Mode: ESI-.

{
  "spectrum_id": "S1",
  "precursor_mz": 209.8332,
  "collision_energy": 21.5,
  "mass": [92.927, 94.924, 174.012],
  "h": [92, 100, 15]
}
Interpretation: Likely inorganic or metal-containing ion. It comes off at 0.9 min.

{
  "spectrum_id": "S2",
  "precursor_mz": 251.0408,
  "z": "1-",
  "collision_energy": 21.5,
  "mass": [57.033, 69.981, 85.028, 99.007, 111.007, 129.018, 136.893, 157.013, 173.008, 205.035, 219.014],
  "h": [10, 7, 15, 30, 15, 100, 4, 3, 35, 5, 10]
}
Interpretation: Composition C8H11O9-; not identified further. It comes off at 0.9 min.

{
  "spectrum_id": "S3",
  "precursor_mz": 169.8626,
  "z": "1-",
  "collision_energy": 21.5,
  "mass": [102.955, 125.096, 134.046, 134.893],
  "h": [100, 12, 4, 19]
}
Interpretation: Likely inorganic or metal-containing ion. It comes off at 0.8 min.

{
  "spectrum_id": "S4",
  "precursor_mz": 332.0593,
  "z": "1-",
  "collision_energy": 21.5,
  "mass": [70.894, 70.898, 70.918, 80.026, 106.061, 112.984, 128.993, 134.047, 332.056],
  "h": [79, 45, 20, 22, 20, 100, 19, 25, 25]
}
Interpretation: Likely inorganic or metal-containing ion. It comes off at 0.9 min.

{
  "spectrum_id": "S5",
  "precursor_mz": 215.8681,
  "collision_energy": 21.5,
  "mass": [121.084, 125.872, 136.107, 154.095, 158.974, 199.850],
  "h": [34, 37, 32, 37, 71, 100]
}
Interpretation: Likely inorganic or metal-containing ion. It comes off at 0.9 min.

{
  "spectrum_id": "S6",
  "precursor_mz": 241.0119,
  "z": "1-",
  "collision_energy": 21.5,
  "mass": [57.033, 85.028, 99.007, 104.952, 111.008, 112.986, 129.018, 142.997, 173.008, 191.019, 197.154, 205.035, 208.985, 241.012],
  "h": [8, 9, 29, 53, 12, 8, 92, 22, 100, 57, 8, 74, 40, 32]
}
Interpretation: C7H10ClO7-; most likely C7H10O7 as [M+Cl]-. No structure assigned. This ion alone may not settle the call. It comes off at 0.9 min.
Peak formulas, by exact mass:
  173.008: C6H5O6- (CH5ClO lost)
  191.019: C6H7O7- (CH3Cl lost)
  205.035: C7H9O7- (HCl lost)
  208.985: C6H6ClO6- (CH4O lost)
  241.012: precursor

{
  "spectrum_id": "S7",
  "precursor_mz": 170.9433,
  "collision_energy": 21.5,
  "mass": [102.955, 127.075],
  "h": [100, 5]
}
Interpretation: Likely inorganic or metal-containing ion. It comes off at 0.9 min.

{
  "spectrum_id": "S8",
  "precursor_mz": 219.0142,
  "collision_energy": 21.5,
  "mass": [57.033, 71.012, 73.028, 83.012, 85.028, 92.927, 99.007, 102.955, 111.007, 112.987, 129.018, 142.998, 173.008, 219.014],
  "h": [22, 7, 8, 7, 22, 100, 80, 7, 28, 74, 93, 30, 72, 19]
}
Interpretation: Ion formula probably C7H7O8-. This ion alone may not settle the call. It comes off at 0.9 min.

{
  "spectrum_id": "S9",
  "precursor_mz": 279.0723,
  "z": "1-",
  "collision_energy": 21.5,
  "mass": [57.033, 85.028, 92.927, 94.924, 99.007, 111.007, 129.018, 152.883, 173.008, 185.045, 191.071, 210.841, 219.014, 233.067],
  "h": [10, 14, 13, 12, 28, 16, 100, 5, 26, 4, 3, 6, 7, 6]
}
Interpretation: Composition C10H15O9-; not identified further. It comes off at 0.9 min.

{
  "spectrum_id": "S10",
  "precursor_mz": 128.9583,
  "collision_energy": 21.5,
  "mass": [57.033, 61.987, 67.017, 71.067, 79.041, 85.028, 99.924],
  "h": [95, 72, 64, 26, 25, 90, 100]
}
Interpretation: Likely inorganic or metal-containing ion. This scan alone may not settle the call. It comes off at 0.8 min.

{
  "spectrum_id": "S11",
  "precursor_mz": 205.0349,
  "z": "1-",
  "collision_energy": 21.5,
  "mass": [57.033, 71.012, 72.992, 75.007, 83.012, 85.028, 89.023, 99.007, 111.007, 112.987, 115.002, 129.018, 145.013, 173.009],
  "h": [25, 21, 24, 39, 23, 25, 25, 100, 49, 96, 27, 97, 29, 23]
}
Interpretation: Ion formula probably C7H9O7-. This ion alone may not settle the call. It comes off at 0.9 min.

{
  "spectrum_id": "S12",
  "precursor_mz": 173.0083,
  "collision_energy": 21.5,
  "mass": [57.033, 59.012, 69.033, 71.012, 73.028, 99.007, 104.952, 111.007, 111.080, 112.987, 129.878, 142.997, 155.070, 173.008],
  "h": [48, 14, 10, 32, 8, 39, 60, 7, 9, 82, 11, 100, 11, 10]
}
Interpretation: Precursor loses CH2O to 142.997, C2H4O2 to 112.987, C2H2O3 to 99.007. The spectrum may be mixed. It comes off at 0.9 min.

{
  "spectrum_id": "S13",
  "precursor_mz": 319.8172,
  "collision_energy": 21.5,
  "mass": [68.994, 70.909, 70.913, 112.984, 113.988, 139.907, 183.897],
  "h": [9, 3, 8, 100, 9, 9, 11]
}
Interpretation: Likely inorganic or metal-containing ion. It comes off at 0.8 min.

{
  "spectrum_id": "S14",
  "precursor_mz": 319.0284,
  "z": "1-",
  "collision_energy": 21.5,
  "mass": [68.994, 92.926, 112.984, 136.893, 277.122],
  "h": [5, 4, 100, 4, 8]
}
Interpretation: Ion formula probably C9H12NaO11-. This ion alone may not settle the call. It comes off at 0.9 min.

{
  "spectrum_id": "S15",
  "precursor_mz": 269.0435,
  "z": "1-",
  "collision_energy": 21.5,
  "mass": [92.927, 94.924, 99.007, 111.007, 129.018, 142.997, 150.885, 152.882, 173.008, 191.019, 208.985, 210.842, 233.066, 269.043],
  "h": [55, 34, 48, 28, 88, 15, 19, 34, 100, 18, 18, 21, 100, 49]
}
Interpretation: Ion formula probably C9H14ClO7-. It comes off at 0.9 min.

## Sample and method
Species: Solanum lycopersicum
MS platform: Thermo Q Exactive Plus Orbitrap
Extract: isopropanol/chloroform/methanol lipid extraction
Material: roots
Treatment: control (no waterlogging)
Strain: Moneymaker
Method: C30 reversed phase, negative mode
Sample: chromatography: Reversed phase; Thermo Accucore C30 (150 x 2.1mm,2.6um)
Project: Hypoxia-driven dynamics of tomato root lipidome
